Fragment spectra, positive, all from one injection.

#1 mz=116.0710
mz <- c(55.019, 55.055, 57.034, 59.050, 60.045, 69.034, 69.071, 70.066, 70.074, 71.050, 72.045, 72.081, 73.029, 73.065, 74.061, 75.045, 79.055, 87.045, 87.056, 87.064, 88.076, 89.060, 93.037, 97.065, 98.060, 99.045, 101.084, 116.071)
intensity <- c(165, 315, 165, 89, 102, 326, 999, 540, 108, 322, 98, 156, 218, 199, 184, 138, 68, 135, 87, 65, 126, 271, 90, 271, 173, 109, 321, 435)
label <- c("C3H3O+", "C4H7+", "C3H5O+", "C3H7O+", "C2H6NO+", "C4H5O+", NA, "C4H8N+", NA, "C4H7O+", "C3H6NO+", "C4H10N+", "C3H5O2+", "C4H9O+", "C3H8NO+", "C3H7O2+", NA, "C4H7O2+", NA, NA, "C4H10NO+", "C4H9O2+", NA, NA, "C5H8NO+", "C5H7O2+", NA, "C5H10NO2+ precursor")
-> C5H10NO2+; most likely C5H9NO2 as [M+H]+. No structure assigned. Estimated probability 0.74. RT = 7 s

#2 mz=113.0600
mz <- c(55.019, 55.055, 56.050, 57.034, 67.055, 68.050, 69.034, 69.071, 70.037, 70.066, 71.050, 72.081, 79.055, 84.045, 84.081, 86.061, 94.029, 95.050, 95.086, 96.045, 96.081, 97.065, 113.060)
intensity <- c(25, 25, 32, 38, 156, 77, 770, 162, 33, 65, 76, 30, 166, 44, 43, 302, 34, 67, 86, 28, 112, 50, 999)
label <- c(NA, NA, NA, "C3H5O+", "C5H7+", NA, "C4H5O+", "C5H9+", NA, NA, "C4H7O+", NA, NA, NA, NA, NA, NA, "C6H7O+", NA, NA, NA, NA, "C6H9O2+ precursor")
-> Tentative composition C6H9O2+. Estimated probability 0.89. RT = 9 s

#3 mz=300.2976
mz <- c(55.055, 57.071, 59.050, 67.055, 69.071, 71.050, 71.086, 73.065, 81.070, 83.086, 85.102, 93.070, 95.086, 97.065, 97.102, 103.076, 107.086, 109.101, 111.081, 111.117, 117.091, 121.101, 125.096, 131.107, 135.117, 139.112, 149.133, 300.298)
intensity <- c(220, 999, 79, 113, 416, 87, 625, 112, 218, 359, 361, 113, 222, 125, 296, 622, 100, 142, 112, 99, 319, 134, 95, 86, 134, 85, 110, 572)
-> Tentative composition C19H39O2+. What was isolated is the M+1 isotope of that ion. Estimated probability 0.66. RT = 11 s

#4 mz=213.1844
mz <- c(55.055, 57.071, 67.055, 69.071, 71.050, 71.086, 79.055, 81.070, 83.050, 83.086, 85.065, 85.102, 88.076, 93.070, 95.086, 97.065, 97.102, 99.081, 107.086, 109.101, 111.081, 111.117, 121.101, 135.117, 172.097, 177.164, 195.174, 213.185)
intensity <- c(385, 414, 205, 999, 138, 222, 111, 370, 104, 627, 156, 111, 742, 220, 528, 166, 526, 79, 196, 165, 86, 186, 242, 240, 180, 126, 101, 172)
label <- c("C4H7+", "C4H9+", "C5H7+", "C5H9+", "C4H7O+", "C5H11+", "C6H7+", "C6H9+", "C5H7O+", "C6H11+", "C5H9O+", "C6H13+", NA, "C7H9+", "C7H11+", "C6H9O+", "C7H13+", "C6H11O+", "C8H11+", "C8H13+", "C7H11O+", "C8H15+", NA, "C10H15+", NA, "C13H21+", "C13H23O+", "C13H25O2+ precursor")
-> The ion is C13H25O2+. Estimated probability 0.99. RT = 12 s

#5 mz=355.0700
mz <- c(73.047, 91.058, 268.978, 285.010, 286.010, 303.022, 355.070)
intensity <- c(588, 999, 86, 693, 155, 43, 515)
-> Reads as siloxane background ion. Estimated probability 0.95. RT = 13 s

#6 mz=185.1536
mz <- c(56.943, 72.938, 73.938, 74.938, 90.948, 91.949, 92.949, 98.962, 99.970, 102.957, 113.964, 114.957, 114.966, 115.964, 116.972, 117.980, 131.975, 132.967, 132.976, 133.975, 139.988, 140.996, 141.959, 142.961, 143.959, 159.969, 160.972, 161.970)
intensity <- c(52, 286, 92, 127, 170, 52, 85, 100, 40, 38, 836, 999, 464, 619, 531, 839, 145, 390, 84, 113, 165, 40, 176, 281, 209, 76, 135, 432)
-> C11H21O2+; most likely C11H20O2 as [M+H]+. No structure assigned. Much of the strong signal is not assigned to this ion. RT = 13 s

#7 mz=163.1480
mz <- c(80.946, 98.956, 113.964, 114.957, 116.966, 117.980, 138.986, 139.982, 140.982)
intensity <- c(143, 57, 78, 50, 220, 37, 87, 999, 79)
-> Tentative composition C12H19+. A better scan would help confirm this. Much of the strong signal is not assigned to this ion. RT = 13 s

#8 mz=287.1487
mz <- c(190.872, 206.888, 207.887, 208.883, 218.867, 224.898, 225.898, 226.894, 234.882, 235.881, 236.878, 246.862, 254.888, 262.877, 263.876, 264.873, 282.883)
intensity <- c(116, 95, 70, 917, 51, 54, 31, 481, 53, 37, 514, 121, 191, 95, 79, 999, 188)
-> Tentative composition C14H23O6+. Much of the strong signal is not assigned to this ion. RT = 13 s

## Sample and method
MS platform: Q Exactive
Preparation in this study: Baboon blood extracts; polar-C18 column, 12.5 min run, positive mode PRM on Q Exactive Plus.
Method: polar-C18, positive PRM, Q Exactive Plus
Run type: standard
Dataset: Massive UTEP BB Pos PRM 04192019
